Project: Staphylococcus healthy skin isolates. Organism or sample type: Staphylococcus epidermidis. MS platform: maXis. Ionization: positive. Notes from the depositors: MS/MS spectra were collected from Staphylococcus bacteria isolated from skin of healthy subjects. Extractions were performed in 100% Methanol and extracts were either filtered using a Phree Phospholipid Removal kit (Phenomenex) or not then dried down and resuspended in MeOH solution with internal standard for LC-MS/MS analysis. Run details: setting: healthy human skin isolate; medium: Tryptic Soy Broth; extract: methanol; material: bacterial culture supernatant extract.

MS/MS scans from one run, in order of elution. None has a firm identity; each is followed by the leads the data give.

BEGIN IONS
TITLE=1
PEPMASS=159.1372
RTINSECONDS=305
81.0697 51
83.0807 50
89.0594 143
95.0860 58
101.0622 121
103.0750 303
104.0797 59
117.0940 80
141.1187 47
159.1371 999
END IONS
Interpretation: Tentatively Methyl n-octanoate, CCCCCCCC(=O)OC (C9H18O2, [M+H]+). Estimated probability 0.53.
Possible structures for C9H18O2 [M+H]+ (probability): Methyl n-octanoate, CCCCCCCC(=O)OC 0.53; butyl (2R)-2-methylbutanoate, CCCCOC(=O)C(C)CC 0.06; 2-(4-methylpentyl)-1,3-dioxolane, CC(C)CCCC1OCCO1 0.06; none of these 0.35
Peaks: 159.1371 = C9H19O2+ (precursor); 103.0750 = C5H11O2+ (C4H8 lost); 95.0860 = C7H11+ (C2H8O2 lost); 81.0697 = C6H9+ (C3H10O2 lost)

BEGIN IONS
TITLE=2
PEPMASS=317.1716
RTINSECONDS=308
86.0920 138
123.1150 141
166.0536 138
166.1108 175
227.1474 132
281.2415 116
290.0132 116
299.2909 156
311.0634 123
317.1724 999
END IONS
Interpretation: Ion formula probably C17H26NaO4+. This ion alone may not settle the call. Much of the strong signal is not assigned to this ion.

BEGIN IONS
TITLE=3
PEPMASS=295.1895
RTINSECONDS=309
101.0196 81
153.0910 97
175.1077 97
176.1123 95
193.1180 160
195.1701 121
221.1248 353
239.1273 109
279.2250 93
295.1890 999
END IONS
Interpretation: Composition C17H27O4+; not identified further. A better scan would help confirm this.

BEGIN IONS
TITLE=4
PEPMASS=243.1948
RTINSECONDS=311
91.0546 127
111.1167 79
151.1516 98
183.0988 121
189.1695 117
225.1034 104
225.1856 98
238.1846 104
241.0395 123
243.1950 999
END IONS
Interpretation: Ion formula probably C14H27O3+. A better scan would help confirm this.

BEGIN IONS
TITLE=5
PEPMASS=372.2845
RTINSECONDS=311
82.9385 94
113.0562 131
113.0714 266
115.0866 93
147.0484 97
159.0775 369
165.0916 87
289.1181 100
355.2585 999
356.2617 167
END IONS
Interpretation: C19H38N3O4+; most likely C19H37N3O4 as [M+H]+. No structure assigned. Likely class: Carboxylic acids and derivatives. Estimated probability 0.83.
Peaks: 355.2585 = C19H35N2O4+ (NH3 lost); 165.0916 = C10H13O2+; 159.0775 = C6H11N2O3+; 115.0866 = C5H11N2O+; 113.0714 = C5H9N2O+

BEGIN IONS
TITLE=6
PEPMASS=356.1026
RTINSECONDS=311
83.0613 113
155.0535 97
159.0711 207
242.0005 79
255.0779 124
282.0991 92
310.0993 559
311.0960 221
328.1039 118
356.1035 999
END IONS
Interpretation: Composition C21H14N3O3+; not identified further. A better scan would help confirm this.

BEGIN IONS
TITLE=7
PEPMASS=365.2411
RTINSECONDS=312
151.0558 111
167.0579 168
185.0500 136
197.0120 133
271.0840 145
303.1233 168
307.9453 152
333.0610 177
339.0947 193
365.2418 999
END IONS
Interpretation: Composition C18H34N2NaO4+; not identified further. This ion alone may not settle the call.

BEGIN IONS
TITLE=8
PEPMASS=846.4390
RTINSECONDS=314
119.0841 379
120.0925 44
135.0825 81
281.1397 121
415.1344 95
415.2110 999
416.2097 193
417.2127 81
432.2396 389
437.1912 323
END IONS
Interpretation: Ion formula probably C48H64NO12+. This ion alone may not settle the call. Estimated probability 0.72.
Peaks: 415.2110 = C24H31O6+; 281.1397 = C15H21O5+; 119.0841 = C9H11+

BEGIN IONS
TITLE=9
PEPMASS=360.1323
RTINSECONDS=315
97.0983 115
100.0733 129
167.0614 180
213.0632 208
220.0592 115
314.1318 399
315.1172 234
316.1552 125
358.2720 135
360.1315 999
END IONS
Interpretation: Tentatively O=C(NC(Cc1ccccc1)C(=O)O)c1nccc2c1[nH]c1ccccc12 (C21H17N3O3, [M+H]+). Likely class: Carboxylic acids and derivatives. A better scan would help confirm this. Estimated probability 0.69.
Possible structures for C21H17N3O3 [M+H]+ (probability): O=C(NC(Cc1ccccc1)C(=O)O)c1nccc2c1[nH]c1ccccc12 0.69; O=C(NC(Cc1ccccc1)C(=O)O)c1cc2c(cn1)[nH]c1ccccc12 0.06; none of these 0.25
Peaks: 360.1315 = C21H18N3O3+ (precursor); 314.1318 = C20H16N3O+ (CH2O2 lost); 213.0632 = C12H9N2O2+ (C9H9NO lost); 167.0614 = C11H7N2+ (C10H11NO3 lost)

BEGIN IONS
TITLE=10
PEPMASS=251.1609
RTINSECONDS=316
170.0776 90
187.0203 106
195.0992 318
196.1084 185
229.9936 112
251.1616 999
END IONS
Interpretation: Ion formula probably C15H23O3+. A better scan would help confirm this. Estimated probability 0.79.
Peaks: 251.1616 = C15H23O3+ (precursor); 195.0992 = C11H15O3+ (C4H8 lost)

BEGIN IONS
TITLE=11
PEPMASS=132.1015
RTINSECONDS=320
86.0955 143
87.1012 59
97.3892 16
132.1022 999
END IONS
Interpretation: C6H14NO2+; most likely C6H13NO2 as [M+H]+. No structure assigned. Likely class: Carboxylic acids and derivatives. Estimated probability 0.99.
Possible structures for C6H13NO2 [M+H]+ (probability): Leucine, CC(C)CC(N)C(=O)O 0.31; Isoleucine, CCC(C)C(N)C(=O)O 0.07; none of these 0.62
Peaks: 132.1022 = C6H14NO2+ (precursor); 86.0955 = C5H12N+ (CH2O2 lost)

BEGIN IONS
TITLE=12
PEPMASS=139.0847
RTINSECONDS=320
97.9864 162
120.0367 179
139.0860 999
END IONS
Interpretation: Ion formula probably C7H11N2O+. A better scan would help confirm this.

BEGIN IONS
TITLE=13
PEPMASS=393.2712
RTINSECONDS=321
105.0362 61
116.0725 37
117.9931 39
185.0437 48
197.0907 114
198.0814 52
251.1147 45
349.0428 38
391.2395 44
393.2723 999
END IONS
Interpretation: Composition C20H38N2NaO4+; not identified further. This ion alone may not settle the call.

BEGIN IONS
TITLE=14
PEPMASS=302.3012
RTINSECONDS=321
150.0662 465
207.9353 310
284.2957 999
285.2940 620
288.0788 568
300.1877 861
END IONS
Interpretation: Ion formula probably C18H40NO2+. A better scan would help confirm this.

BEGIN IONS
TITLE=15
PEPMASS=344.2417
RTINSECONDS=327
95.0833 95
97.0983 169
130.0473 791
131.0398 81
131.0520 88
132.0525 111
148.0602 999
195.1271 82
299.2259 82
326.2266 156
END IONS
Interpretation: Composition C18H34NO5+; not identified further. A better scan would help confirm this.
